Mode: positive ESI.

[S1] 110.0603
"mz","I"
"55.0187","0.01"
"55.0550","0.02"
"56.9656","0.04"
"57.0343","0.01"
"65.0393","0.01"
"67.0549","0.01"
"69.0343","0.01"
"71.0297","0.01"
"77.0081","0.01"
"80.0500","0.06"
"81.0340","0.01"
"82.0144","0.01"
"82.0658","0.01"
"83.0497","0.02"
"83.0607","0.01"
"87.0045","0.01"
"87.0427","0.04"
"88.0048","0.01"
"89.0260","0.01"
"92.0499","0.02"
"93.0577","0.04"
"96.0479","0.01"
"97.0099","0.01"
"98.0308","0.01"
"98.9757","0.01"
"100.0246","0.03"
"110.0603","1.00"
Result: Ion C6H8NO+, likely [M+H]+ of C6H7NO; structure open. Energy setting: 27.5.
Peak formulas, by exact mass: m/z 55.0187 C3H3O+ loss of C3H5N | m/z 55.0550 C4H7+ loss of C2HNO | m/z 57.0343 C3H5O+ loss of C3H3N | m/z 65.0393 C5H5+ loss of CH3NO | m/z 67.0549 C5H7+ loss of HNCO | m/z 69.0343 C4H5O+ loss of C2H3N | m/z 80.0500 C5H6N+ loss of CH2O | m/z 81.0340 C5H5O+ loss of CH3N | m/z 82.0658 C5H8N+ loss of CO | m/z 83.0497 C5H7O+ loss of HCN | m/z 92.0499 C6H6N+ loss of H2O | m/z 93.0577 C6H7N+• | m/z 110.0603 C6H8NO+ (precursor)
Ranked candidates for C6H7NO [M+H]+: 3-pyridinemethanol, OCc1cccnc1 24% | 4H-azepin-4-ol, OC1C=CC=NC=C1 5% | other 71%

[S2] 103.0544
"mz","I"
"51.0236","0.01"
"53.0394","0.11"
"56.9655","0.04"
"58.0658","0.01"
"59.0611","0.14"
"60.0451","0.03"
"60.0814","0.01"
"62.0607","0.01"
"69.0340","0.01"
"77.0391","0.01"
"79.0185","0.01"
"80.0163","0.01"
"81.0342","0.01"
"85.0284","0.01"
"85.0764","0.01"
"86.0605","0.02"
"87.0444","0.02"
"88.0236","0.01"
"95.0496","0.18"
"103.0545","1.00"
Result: Best ion formula, uncertain: C8H7+. This spectrum alone may not be enough to confirm it. Energy setting: 27.5.

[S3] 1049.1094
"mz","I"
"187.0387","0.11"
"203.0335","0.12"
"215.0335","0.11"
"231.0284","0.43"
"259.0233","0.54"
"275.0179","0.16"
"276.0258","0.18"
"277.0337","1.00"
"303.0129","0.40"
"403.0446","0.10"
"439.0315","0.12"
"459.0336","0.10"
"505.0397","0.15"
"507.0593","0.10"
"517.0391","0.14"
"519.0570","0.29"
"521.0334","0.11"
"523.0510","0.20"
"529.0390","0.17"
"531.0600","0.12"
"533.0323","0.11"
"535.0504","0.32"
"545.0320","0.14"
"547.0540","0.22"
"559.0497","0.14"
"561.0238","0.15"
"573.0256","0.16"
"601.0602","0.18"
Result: Best ion formula, uncertain: C46H33O29+. Energy setting: 27.5.
Peak formulas, by exact mass: m/z 187.0387 C11H7O3+ | m/z 203.0335 C11H7O4+ | m/z 215.0335 C12H7O4+ | m/z 231.0284 C12H7O5+ | m/z 259.0233 C13H7O6+ | m/z 276.0258 C13H8O7+• | m/z 277.0337 C13H9O7+ | m/z 439.0315 C21H11O11+ | m/z 505.0397 C25H13O12+ | m/z 519.0570 C26H15O12+

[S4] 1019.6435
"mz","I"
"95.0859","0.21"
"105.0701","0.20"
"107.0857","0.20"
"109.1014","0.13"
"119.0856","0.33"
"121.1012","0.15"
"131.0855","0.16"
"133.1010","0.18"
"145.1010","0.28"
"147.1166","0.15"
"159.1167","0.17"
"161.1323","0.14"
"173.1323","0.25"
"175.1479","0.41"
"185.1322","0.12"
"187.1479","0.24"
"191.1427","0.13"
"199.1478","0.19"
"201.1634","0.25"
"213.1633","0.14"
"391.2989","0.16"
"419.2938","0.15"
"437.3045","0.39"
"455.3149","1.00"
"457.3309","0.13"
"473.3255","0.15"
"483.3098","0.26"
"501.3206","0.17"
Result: Low-mass fragments fit 173.1323 C13H17+, 161.1323 C12H17+, 159.1167 C12H15+, 147.1166 C11H15+, 145.1010 C11H13+, 133.1010 C10H13+, 131.0855 C10H11+, 121.1012 C9H13+, 119.0856 C9H11+, 109.1014 C8H13+, 107.0857 C8H11+, 105.0701 C8H9+, 95.0859 C7H11+. No formula scored well. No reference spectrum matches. Energy setting: 27.5.

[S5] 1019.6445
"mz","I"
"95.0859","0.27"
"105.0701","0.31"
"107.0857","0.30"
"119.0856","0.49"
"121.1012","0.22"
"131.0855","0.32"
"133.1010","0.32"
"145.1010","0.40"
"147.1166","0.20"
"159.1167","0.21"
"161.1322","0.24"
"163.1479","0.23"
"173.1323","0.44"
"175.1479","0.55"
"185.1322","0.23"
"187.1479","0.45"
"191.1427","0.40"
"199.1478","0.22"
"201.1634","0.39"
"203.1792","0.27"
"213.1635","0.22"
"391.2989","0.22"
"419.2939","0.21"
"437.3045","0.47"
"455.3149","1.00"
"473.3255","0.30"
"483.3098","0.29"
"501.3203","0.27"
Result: Low-mass fragments fit 173.1323 C13H17+, 163.1479 C12H19+, 161.1322 C12H17+, 159.1167 C12H15+, 147.1166 C11H15+, 145.1010 C11H13+, 133.1010 C10H13+, 131.0855 C10H11+, 121.1012 C9H13+, 119.0856 C9H11+, 107.0857 C8H11+, 105.0701 C8H9+, 95.0859 C7H11+. No formula scored well. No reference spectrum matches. Energy setting: 27.5.

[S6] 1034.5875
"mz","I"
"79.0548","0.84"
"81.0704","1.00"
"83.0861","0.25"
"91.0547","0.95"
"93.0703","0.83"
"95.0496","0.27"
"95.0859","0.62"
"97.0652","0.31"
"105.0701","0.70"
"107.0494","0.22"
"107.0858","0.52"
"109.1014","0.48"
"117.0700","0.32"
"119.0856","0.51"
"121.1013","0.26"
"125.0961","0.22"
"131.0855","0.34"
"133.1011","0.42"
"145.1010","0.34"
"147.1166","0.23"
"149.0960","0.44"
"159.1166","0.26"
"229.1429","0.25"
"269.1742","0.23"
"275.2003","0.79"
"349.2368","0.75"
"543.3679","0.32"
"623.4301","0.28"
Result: Low-mass fragments fit 159.1166 C12H15+, 149.0960 C10H13O+, 147.1166 C11H15+, 145.1010 C11H13+, 133.1011 C10H13+, 131.0855 C10H11+, 125.0961 C8H13O+, 121.1013 C9H13+, 119.0856 C9H11+, 117.0700 C9H9+, 109.1014 C8H13+, 107.0858 C8H11+, 107.0494 C7H7O+, 105.0701 C8H9+, 97.0652 C6H9O+, 95.0859 C7H11+, 95.0496 C6H7O+, 93.0703 C7H9+, 91.0547 C7H7+, 83.0861 C6H11+, 81.0704 C6H9+, 79.0548 C6H7+. Possible markers: 91.0547 (benzyl or tropylium). No formula scored well. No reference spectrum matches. Energy setting: 27.5.

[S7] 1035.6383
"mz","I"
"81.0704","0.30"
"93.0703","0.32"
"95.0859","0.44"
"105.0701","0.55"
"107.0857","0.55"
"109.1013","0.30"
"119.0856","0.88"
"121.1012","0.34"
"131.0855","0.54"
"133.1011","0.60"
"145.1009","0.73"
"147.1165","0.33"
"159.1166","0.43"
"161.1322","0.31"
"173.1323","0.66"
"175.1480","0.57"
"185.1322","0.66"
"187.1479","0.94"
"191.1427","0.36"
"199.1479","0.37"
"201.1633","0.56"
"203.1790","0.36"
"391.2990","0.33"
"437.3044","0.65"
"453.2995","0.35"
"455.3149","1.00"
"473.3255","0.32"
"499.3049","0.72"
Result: Low-mass fragments fit 173.1323 C13H17+, 161.1322 C12H17+, 159.1166 C12H15+, 147.1165 C11H15+, 145.1009 C11H13+, 133.1011 C10H13+, 131.0855 C10H11+, 121.1012 C9H13+, 119.0856 C9H11+, 109.1013 C8H13+, 107.0857 C8H11+, 105.0701 C8H9+, 95.0859 C7H11+, 93.0703 C7H9+, 81.0704 C6H9+. No formula scored well. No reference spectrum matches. Energy setting: 27.5.

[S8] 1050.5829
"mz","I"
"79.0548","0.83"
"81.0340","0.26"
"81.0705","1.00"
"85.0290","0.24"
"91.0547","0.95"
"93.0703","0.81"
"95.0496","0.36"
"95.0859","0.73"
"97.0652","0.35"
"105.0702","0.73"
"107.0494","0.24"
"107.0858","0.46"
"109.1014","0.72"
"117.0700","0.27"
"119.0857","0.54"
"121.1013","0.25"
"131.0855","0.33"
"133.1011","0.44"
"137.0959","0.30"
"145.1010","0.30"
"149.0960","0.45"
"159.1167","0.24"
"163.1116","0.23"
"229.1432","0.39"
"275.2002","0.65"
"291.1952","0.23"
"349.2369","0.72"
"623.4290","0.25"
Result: Low-mass fragments fit 163.1116 C11H15O+, 159.1167 C12H15+, 149.0960 C10H13O+, 145.1010 C11H13+, 137.0959 C9H13O+, 133.1011 C10H13+, 131.0855 C10H11+, 121.1013 C9H13+, 119.0857 C9H11+, 117.0700 C9H9+, 109.1014 C8H13+, 107.0858 C8H11+, 107.0494 C7H7O+, 105.0702 C8H9+, 97.0652 C6H9O+, 95.0859 C7H11+, 95.0496 C6H7O+, 93.0703 C7H9+, 91.0547 C7H7+, 85.0290 C4H5O2+, 81.0705 C6H9+, 81.0340 C5H5O+, 79.0548 C6H7+. Possible markers: 91.0547 (benzyl or tropylium). No formula scored well. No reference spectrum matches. Energy setting: 27.5.

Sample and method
Study organism: Quercus aliena var. acutiserrata
Mass spectrometer: Q Exactive
Data set: Reference metabolome of Quercus aliena var. acutiserrata, several tissues, redundant spectra removed
